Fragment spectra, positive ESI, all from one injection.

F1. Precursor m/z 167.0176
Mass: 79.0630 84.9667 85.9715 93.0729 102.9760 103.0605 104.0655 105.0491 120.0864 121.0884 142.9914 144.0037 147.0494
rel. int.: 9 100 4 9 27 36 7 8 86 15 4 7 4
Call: Reads as inorganic or metal-containing ion. A better scan would help confirm this. tR 1.8 min.

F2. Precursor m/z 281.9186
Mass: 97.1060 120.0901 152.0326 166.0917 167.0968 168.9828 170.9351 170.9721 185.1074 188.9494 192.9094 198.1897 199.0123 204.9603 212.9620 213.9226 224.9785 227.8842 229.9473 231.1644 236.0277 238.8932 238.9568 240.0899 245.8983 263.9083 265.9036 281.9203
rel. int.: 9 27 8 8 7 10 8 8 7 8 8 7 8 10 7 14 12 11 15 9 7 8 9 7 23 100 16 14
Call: Mass differences fit H2O to 263.9083, 2 H2O to 245.8983. Formula: undetermined. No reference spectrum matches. tR 1.8 min.

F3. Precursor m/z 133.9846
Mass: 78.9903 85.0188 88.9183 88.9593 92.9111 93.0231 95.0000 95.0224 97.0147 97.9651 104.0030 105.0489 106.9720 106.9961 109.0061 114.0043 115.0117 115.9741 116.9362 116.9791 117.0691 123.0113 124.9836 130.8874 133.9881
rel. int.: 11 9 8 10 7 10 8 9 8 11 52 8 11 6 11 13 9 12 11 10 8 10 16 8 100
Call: Mass differences fit H2O to 115.9741, 2 H2O to 97.9651. Formula: undetermined. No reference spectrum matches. tR 1.9 min.

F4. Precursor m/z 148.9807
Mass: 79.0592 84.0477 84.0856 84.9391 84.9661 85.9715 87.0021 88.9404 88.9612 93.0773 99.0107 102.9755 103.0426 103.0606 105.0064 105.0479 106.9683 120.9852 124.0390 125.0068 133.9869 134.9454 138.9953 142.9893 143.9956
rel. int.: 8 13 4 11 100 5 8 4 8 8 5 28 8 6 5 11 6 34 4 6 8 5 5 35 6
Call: Reads as inorganic or metal-containing ion. A better scan would help confirm this. tR 1.9 min.

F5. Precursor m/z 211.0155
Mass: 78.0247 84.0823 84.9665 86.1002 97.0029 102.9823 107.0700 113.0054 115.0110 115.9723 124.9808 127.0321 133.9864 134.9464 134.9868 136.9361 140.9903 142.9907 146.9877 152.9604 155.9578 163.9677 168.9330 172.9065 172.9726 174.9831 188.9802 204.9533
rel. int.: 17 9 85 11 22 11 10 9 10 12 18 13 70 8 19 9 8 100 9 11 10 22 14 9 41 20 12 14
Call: Reads as inorganic or metal-containing ion. tR 1.9 min.

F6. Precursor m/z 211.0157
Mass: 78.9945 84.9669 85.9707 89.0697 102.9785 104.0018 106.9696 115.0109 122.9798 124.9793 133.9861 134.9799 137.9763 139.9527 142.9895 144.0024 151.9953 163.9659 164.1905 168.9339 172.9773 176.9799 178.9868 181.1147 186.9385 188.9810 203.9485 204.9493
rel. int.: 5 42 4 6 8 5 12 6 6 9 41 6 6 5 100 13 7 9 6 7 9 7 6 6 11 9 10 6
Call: Reads as inorganic or metal-containing ion. tR 1.9 min.

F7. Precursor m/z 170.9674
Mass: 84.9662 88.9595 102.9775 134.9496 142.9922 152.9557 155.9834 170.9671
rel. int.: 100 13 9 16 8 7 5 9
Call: Reads as inorganic or metal-containing ion. tR 1.9 min.

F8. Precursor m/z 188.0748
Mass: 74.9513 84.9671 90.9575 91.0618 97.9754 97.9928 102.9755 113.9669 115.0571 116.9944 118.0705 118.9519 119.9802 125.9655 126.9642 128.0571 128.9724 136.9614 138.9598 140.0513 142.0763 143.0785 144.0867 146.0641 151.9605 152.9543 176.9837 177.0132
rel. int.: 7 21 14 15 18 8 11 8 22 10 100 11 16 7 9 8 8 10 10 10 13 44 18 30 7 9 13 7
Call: Mass differences fit C2H2O to 146.0641, CO2 to 144.0867. Formula: undetermined. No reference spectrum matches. tR 1.9 min.

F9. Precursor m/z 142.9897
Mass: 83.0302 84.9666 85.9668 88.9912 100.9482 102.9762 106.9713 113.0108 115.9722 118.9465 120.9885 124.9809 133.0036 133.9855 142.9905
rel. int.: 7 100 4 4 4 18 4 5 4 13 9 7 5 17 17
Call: Reads as inorganic or metal-containing ion. tR 1.9 min.

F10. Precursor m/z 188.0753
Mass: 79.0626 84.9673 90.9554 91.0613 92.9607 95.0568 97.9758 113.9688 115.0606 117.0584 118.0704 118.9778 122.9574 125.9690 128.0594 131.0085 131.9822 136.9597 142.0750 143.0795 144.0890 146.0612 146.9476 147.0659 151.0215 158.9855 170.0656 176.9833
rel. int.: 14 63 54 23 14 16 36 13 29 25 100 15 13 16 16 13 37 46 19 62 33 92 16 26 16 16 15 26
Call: Mass differences fit H2O to 170.0656. Formula: undetermined. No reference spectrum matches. tR 1.9 min.

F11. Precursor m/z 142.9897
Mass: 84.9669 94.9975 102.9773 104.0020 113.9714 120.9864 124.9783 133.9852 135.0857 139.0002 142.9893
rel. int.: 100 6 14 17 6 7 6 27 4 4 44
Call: Reads as inorganic or metal-containing ion. tR 1.9 min.

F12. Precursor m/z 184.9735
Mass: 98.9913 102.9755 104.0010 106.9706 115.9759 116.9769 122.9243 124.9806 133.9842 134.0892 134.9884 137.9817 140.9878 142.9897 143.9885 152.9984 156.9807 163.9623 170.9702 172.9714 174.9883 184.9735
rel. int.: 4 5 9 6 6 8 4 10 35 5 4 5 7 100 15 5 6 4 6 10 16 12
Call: Reads as inorganic or metal-containing ion. tR 1.9 min.

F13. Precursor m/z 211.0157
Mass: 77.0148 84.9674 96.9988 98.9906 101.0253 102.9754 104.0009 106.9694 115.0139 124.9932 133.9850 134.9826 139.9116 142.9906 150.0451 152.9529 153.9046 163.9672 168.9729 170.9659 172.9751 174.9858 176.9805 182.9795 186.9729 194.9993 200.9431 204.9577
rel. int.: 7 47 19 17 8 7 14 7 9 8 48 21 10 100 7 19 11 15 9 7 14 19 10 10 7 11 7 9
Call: Reads as inorganic or metal-containing ion. A better scan would help confirm this. tR 1.9 min.

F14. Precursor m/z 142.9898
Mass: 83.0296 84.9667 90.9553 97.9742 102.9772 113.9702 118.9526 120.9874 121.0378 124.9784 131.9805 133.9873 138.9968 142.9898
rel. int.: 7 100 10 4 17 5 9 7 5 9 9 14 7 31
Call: Reads as inorganic or metal-containing ion. tR 1.9 min.

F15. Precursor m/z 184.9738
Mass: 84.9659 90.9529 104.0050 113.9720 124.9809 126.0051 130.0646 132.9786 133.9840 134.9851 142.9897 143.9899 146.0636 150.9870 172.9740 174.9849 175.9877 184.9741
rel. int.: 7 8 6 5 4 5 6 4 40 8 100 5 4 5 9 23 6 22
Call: Reads as inorganic or metal-containing ion. tR 1.9 min.

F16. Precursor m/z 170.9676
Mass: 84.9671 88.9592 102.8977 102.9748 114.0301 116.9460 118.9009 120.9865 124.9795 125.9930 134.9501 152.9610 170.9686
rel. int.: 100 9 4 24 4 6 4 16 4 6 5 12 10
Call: Reads as inorganic or metal-containing ion. tR 1.9 min.

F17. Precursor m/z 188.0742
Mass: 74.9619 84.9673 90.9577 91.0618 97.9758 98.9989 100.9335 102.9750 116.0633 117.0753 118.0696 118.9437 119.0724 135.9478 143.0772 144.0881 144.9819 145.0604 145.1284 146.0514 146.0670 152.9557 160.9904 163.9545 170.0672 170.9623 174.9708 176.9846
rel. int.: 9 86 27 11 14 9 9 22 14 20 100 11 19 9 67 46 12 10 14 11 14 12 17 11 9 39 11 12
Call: Best ion formula, uncertain: C8H14NO2S+. Much of the strong signal is not assigned to this ion. tR 1.9 min.

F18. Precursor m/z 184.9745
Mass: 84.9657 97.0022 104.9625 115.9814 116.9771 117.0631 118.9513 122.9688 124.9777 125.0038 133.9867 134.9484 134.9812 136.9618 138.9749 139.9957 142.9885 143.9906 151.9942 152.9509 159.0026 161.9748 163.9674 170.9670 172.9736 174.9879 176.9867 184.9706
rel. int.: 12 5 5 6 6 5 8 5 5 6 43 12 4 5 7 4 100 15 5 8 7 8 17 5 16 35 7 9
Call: Reads as inorganic or metal-containing ion. tR 2.0 min.

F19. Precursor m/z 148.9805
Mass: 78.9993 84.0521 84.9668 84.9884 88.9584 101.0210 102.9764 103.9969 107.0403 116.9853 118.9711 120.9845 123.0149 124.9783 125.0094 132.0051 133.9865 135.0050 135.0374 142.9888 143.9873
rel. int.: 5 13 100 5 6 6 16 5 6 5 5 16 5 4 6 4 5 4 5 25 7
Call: Reads as inorganic or metal-containing ion. A better scan would help confirm this. tR 2.0 min.

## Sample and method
Sample origin: Mus musculus
Instrument: impact
Time: 8 weeks post-infection
Extract: aqueous (50% methanol)
Material: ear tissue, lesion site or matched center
Treatment: Leishmania major infection
Data set: Leishmania major ear infection Apr 2017
